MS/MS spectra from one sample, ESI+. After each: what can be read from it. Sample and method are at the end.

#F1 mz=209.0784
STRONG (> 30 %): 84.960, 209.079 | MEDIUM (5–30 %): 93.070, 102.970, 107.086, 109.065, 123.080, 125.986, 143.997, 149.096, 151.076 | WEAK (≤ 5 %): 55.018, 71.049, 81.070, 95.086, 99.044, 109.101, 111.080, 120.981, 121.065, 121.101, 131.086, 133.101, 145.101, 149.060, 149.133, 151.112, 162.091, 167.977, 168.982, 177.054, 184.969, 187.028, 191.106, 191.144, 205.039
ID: The ion is C9H14NaO4+. Another ion of the same compound would help confirm this. Retention 0.8 min.

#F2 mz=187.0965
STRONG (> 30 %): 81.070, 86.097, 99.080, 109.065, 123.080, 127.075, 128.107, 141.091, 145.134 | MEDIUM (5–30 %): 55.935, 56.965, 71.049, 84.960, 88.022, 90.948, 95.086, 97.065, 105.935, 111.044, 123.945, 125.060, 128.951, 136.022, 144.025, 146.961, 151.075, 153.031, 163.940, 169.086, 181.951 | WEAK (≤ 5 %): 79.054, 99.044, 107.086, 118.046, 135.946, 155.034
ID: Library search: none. Formula: undetermined. Mass differences fit H2O to 169.086, 2 H2O to 151.075, CH2O2 to 141.091, C2H4O2 to 127.075. Small ions: 125.060 C7H9O2+, 111.044 C6H7O2+, 109.065 C7H9O+, 99.080 C6H11O+, 97.065 C6H9O+, 95.086 C7H11+, 81.070 C6H9+, 71.049 C4H7O+. Retention 0.8 min.

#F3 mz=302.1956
STRONG (> 30 %): 102.091 [C5H12NO+], 123.117 [C9H15+], 151.039 [C8H7O3+], 302.196 [C15H28NO5+ (precursor)] | MEDIUM (5–30 %): 62.060 [C2H8NO+], 81.070 [C6H9+], 123.044 [C7H7O2+], 139.039 [C7H7O3+], 147.044 [C9H7O2+], 165.055 [C9H9O3+] | WEAK (≤ 5 %): 125.096, 128.107, 139.123, 143.107, 163.039, 181.050, 189.043, 193.050
ID: [M+H]+ of C15H27NO5; best candidate, uncertain: CC1(C)CC(OC(=O)CCC(=O)O)CC(C)(C)N1CCO. Retention 0.9 min.
Structure candidates for C15H27NO5 [M+H]+, most likely first: CC1(C)CC(OC(=O)CCC(=O)O)CC(C)(C)N1CCO (0.70); none of these (0.30)

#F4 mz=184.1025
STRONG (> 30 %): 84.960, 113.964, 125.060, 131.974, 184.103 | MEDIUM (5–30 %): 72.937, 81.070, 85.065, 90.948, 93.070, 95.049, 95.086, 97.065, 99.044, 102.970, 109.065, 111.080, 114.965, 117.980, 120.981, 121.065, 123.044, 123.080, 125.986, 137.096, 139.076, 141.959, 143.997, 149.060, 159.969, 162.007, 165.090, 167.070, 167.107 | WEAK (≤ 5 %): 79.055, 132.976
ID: Best ion formula, uncertain: C6H11N6O+. The selected precursor is its M+1 isotope peak. Retention 0.9 min.

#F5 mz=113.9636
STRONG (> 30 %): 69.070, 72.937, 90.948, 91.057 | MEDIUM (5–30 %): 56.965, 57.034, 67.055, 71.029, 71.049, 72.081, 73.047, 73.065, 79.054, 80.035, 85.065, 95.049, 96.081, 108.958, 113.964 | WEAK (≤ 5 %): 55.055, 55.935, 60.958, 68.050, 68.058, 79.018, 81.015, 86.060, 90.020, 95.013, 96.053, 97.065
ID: Reads as iron adduct ion (FeC2H4NO+). A better scan would help confirm this. Retention 0.9 min.

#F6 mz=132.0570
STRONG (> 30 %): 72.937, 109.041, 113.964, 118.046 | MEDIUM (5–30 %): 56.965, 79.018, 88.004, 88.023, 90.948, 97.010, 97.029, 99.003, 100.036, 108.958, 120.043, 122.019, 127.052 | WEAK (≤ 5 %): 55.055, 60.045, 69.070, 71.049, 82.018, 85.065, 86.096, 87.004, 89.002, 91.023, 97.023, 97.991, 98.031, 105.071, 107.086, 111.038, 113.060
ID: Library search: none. Formula: undetermined. Small ions: 79.018 C5H3O+. Retention 0.9 min.

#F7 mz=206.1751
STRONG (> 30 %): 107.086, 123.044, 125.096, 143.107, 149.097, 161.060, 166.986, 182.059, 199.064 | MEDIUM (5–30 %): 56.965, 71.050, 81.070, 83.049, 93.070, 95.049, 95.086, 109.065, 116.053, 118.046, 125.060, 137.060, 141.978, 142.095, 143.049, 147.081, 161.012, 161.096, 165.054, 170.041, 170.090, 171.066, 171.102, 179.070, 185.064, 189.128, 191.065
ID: The ion is C10H24NO3+. Much of the strong signal is not assigned to this ion. Retention 0.9 min.

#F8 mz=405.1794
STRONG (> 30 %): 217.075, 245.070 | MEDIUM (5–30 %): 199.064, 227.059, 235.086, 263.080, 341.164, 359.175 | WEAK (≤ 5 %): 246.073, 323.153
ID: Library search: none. Candidate ion formulas, none certain: C16H29N4O6S+ 0.16. Retention 0.9 min.

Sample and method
Sample origin: Homo sapiens
Instrument: Q Exactive
Study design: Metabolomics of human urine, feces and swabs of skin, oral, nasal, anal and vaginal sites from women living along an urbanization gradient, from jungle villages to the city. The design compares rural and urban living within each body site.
Method: C18 positive ESI, Q Exactive
Extract: ethanol-water (9:1)
Material: oral cavity
Clinical group: healthy
Data set: Amerindians UrbanizationGradient
Tags: feces, urine, skin, urban
